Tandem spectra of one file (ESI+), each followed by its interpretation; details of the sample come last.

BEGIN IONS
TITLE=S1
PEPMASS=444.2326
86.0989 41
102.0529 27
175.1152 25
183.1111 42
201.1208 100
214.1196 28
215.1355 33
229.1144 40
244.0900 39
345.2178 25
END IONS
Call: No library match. Formula: undetermined. Retention time: 3.5 min.

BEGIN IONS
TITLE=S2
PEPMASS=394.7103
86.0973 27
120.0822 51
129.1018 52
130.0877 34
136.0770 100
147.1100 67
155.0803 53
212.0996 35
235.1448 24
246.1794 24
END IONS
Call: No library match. Formula: undetermined. Small ions: 86.0973 C5H12N+. Retention time: 3.5 min.

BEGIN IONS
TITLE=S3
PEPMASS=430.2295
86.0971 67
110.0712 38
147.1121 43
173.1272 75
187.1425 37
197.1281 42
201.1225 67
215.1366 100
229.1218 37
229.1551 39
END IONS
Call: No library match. Formula candidates: C23H32N3O5+, score 0.08. Small ions: 86.0971 C5H12N+. Retention time: 3.6 min.

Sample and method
Sample origin: Mus musculus
Mass spectrometer: maXis
Study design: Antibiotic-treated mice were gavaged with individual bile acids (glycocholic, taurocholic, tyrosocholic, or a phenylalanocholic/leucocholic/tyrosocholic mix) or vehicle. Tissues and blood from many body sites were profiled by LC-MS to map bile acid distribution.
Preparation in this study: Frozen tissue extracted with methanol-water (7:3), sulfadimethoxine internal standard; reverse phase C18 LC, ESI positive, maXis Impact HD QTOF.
This injection: extract: methanol-water (7:3); background: antibiotic treated (ampicillin, vancomycin, neomycin, metronidazole); treatment: gavage of phenylalanocholic, leucocholic and tyrosocholic acid mix; method: C18 reverse phase, ESI positive, maXis Impact HD; material: ileum; health: healthy
Title: Antibiotic Mice All Tissue
MassIVE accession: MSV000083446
